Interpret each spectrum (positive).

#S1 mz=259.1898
259.1898 (100) C14H27O4+ precursor
241.1789 (1)
204.0749 (5)
203.1275 (38) C10H19O4+
185.1170 (15) C10H17O3+
167.1061 (1)
Result: Likely formula C14H26O4 ([M+H]+, ion C14H27O4+). A better scan would help confirm this. RT 1807 s.
Structure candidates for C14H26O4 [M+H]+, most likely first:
0.08 dibutyladipate, CCCCOC(=O)CCCCC(=O)OCCCC
0.04 Diisobutyl adipate, CC(C)COC(=O)CCCCC(=O)OCC(C)C
0.03 10-butoxy-10-oxodecanoic acid, CCCCOC(=O)CCCCCCCCC(=O)O (in silico)
0.85 something else

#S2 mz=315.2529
259.1899 (100) C14H27O4+ (*OC(=O)CCCCCCCCC(=O)OCCCC)
203.1274 (40) C10H19O4+
185.1170 (16) C10H17O3+
139.1117 (3)
Result: [M+H]+ of C18H34O4, probably Dibutyl sebacate, CCCCOC(=O)CCCCCCCCC(=O)OCCCC. RT 1809 s.
Structure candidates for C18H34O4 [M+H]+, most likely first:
0.87 Dibutyl sebacate, CCCCOC(=O)CCCCCCCCC(=O)OCCCC
0.13 something else

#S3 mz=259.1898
259.1899 (100) C14H27O4+ precursor
241.1781 (2)
204.0710 (6)
203.1276 (40) C10H19O4+
185.1169 (14) C10H17O3+
Result: Likely formula C14H26O4 ([M+H]+, ion C14H27O4+). A better scan would help confirm this. RT 1816 s.
Structure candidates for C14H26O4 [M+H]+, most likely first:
0.07 dibutyladipate, CCCCOC(=O)CCCCC(=O)OCCCC
0.03 Diisobutyl adipate, CC(C)COC(=O)CCCCC(=O)OCC(C)C
0.03 10-butoxy-10-oxodecanoic acid, CCCCOC(=O)CCCCCCCCC(=O)O (in silico)
0.87 something else

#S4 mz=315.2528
259.1899 (100) C14H27O4+ (*OC(=O)CCCCCCCCC(=O)OCCCC)
203.1275 (38) C10H19O4+
185.1170 (15) C10H17O3+
Result: [M+H]+ of C18H34O4, probably Dibutyl sebacate, CCCCOC(=O)CCCCCCCCC(=O)OCCCC. Likely class: Fatty Acyls. RT 1820 s.
Structure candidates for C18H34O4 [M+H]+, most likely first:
0.87 Dibutyl sebacate, CCCCOC(=O)CCCCCCCCC(=O)OCCCC
0.13 something else

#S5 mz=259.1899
259.1899 (100) C14H27O4+ precursor
257.1273 (2)
257.0598 (1)
257.0444 (2)
256.9623 (2)
241.1798 (2) C14H25O3+
204.0709 (9)
203.1275 (40) C10H19O4+
188.0854 (1)
186.9874 (1)
185.1170 (14) C10H17O3+
164.0930 (1)
126.8612 (1)
98.9464 (1)
88.8898 (1)
Result: Likely formula C14H26O4 ([M+H]+, ion C14H27O4+). A better scan would help confirm this. RT 1821 s.
Structure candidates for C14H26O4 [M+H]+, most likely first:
0.08 dibutyladipate, CCCCOC(=O)CCCCC(=O)OCCCC
0.04 Diisobutyl adipate, CC(C)COC(=O)CCCCC(=O)OCC(C)C
0.03 10-butoxy-10-oxodecanoic acid, CCCCOC(=O)CCCCCCCCC(=O)O (in silico)
0.85 something else

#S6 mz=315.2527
259.1898 (100) C14H27O4+ (*OC(=O)CCCCCCCCC(=O)OCCCC)
204.0695 (3)
203.1274 (37) C10H19O4+
185.1169 (14) C10H17O3+
139.1116 (3)
Result: [M+H]+ of C18H34O4, probably Dibutyl sebacate, CCCCOC(=O)CCCCCCCCC(=O)OCCCC. RT 1825 s.
Structure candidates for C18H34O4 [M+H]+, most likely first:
0.87 Dibutyl sebacate, CCCCOC(=O)CCCCCCCCC(=O)OCCCC
0.13 something else

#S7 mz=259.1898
259.1897 (100) C14H27O4+ precursor
257.1002 (2)
257.0596 (2)
256.9914 (2)
229.1008 (2)
222.1212 (2)
205.8754 (2)
204.1552 (3)
204.0708 (17)
203.1275 (33) C10H19O4+
185.1165 (10) C10H17O3+
125.8591 (2)
106.0530 (2)
97.0951 (2)
94.8747 (2)
94.0746 (2)
92.9641 (2)
77.9595 (2)
69.9146 (2)
64.9910 (3)
Result: Likely formula C14H26O4 ([M+H]+, ion C14H27O4+). A better scan would help confirm this. RT 1826 s.
Structure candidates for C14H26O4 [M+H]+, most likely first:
0.08 dibutyladipate, CCCCOC(=O)CCCCC(=O)OCCCC
0.04 Diisobutyl adipate, CC(C)COC(=O)CCCCC(=O)OCC(C)C
0.03 10-butoxy-10-oxodecanoic acid, CCCCOC(=O)CCCCCCCCC(=O)O (in silico)
0.85 something else

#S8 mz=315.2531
259.1899 (100) C14H27O4+ (*OC(=O)CCCCCCCCC(=O)OCCCC)
204.0706 (6)
203.1275 (34) C10H19O4+
185.1170 (14) C10H17O3+
Result: [M+H]+ of C18H34O4, probably Dibutyl sebacate, CCCCOC(=O)CCCCCCCCC(=O)OCCCC. RT 1833 s.
Structure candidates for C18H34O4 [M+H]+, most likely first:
0.87 Dibutyl sebacate, CCCCOC(=O)CCCCCCCCC(=O)OCCCC
0.13 something else

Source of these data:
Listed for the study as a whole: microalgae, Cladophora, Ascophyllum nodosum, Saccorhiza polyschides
MS platform: LTQ Orbitrap
Sample metadata: extract: ethyl acetate; material: microalgal culture extract; strain: CCAP 1010-11
Dataset: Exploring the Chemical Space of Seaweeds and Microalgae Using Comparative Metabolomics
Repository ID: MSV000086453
